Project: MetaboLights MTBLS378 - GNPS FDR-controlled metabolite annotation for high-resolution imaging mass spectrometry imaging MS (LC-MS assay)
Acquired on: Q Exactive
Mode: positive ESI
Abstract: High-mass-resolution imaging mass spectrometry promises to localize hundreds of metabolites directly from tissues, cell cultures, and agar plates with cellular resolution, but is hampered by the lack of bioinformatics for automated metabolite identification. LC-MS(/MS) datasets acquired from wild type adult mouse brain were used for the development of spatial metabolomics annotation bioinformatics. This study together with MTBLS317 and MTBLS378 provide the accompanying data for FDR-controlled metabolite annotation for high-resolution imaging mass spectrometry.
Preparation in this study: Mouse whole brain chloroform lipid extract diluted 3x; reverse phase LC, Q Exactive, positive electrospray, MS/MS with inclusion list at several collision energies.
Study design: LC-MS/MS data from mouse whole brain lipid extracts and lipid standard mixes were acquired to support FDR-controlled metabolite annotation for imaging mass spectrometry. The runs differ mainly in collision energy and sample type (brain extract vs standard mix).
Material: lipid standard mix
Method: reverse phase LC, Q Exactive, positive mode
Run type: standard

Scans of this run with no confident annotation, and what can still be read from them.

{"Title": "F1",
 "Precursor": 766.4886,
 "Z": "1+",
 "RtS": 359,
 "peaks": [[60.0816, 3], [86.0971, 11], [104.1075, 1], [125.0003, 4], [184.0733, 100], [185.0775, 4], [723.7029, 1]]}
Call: Tentative composition C38H73NO12P+.
Possible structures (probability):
CCCCCCCCCCOC(=O)CCCC(=O)OCC(COP(=O)([O-])OCC[N+](C)(C)C)OC(=O)CCCC(=O)OCCCCCCCCCC as [M+H]+, p=17%
CCCCCCCOC(=O)CCCCCCC(=O)OCC(COP(=O)(O)OCC[N+](C)(C)C)OC(=O)CCCCCCC(=O)OCCCCCCC as [M]+, p=9%
something else, p=74%

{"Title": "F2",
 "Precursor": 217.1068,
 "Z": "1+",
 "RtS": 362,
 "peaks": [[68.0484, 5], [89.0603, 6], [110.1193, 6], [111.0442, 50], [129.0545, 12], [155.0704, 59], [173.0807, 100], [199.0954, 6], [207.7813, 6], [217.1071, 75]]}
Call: Composition C10H17O5+; not identified further. This scan alone may not settle the call.
Possible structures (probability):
bis(2-hydroxyethyl) hexanedioate, O=C(CCCCC(=O)OCCO)OCCO as [M+H-H2O]+, p=11%
Lactone G (AA-DEG), O=C1CCCCC(=O)OCCOCCO1 as [M+H]+, p=11%
6-[2-(2-hydroxyethoxy)ethoxy]-6-oxohexanoic acid, O=C(O)CCCCC(=O)OCCOCCO as [M+H-H2O]+, p=8%
something else, p=70%

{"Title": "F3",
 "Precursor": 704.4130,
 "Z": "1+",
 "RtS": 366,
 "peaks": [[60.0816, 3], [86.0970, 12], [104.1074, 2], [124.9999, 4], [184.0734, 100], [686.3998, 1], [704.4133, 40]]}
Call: Tentative composition C35H63NO11P+.

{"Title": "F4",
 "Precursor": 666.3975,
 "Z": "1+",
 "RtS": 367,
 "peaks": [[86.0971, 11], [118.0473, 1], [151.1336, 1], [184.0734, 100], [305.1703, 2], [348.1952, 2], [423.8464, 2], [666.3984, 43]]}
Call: Likely the lipid PC 24:2;O3 (C32H60NO11P, [M+H]+).

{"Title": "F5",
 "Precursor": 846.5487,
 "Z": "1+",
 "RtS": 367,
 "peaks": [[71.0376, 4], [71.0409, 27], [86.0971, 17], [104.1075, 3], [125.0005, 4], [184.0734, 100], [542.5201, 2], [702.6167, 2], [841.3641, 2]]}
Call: Tentative composition C44H81NO12P+.

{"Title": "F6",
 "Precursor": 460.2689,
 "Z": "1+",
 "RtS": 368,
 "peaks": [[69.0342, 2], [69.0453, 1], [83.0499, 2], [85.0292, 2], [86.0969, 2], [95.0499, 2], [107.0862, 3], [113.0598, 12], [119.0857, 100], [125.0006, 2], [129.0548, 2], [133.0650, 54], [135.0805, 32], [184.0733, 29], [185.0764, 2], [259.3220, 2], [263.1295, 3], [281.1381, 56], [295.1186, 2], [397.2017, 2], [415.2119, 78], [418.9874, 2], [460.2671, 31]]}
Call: Mass differences fit C2H7N to 415.2119. Tentative composition C26H38NO6+.

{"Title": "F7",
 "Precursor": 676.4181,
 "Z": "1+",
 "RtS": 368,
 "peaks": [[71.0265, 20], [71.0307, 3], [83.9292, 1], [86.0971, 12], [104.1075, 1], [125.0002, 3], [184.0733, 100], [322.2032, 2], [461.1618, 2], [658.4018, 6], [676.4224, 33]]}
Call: Likely the lipid PC 26:3;O2 (C34H62NO10P, [M+H]+).

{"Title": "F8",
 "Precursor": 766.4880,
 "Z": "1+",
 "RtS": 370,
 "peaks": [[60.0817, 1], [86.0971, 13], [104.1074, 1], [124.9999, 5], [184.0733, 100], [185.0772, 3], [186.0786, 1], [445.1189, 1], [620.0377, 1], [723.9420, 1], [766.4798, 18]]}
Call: Tentative composition C38H73NO12P+.
Possible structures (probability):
CCCCCCCCCCOC(=O)CCCC(=O)OCC(COP(=O)([O-])OCC[N+](C)(C)C)OC(=O)CCCC(=O)OCCCCCCCCCC as [M+H]+, p=17%
CCCCCCCOC(=O)CCCCCCC(=O)OCC(COP(=O)(O)OCC[N+](C)(C)C)OC(=O)CCCCCCC(=O)OCCCCCCC as [M]+, p=9%
something else, p=74%

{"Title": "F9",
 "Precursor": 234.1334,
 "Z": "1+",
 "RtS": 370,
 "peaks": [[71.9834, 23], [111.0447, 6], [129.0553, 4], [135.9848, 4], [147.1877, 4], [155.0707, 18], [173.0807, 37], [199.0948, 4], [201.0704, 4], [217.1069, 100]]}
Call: Mass differences fit NH3 to 217.1069. Composition C10H20NO5+; not identified further. This scan alone may not settle the call.

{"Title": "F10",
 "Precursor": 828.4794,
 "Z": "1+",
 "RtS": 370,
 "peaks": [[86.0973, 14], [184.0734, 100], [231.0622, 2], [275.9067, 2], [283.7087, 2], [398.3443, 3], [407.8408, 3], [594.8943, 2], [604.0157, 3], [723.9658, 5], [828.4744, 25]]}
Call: Tentative composition C46H71NO10P+.

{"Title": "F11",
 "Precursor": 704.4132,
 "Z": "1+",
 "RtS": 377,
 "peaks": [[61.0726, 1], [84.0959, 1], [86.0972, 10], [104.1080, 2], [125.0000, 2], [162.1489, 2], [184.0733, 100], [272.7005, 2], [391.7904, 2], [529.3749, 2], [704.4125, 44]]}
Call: Tentative composition C35H63NO11P+.

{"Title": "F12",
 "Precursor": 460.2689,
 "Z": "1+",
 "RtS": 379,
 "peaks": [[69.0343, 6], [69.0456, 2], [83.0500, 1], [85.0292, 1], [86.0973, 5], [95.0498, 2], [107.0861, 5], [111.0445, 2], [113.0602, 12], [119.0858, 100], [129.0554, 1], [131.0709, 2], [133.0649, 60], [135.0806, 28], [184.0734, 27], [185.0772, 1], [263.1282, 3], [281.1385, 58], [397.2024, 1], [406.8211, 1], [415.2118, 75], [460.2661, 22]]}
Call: Low-mass fragments fit 119.0858 C9H11+, 113.0602 C6H9O2+, 69.0343 C4H5O+. Tentative formulas, best first: C26H38NO6+ 0.86.

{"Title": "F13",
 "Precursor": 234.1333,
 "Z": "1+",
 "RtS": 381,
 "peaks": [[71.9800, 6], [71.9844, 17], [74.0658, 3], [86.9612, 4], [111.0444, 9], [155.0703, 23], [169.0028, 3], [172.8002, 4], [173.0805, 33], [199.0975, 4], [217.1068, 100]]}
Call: Mass differences fit NH3 to 217.1068. Composition C10H20NO5+; not identified further. This scan alone may not settle the call.

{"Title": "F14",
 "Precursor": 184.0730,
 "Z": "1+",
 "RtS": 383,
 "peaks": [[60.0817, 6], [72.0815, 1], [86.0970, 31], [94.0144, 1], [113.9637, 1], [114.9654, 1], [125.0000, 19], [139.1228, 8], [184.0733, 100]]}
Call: Mass differences fit H3PO4 to 86.0970. Composition C5H15NO4P+; not identified further.
Possible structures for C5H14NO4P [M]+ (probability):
Phosphocholine, C[N+](C)(C)CCOP(=O)([O-])O, p=47%
something else, p=53%

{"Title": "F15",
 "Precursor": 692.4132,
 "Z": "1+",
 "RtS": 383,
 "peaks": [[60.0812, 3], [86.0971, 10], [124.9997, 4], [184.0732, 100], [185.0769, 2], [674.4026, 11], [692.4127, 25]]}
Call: C34H63NO11P+; most likely C34H62NO11P as [M+H]+. No structure assigned. Likely class: Glycerophospholipids.

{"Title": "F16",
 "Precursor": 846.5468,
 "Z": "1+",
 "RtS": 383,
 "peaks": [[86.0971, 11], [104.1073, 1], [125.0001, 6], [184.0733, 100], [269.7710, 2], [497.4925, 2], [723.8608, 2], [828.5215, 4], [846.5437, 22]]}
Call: A weak lead: PC 36:4;O4, C44H80NO12P, [M+H]+.
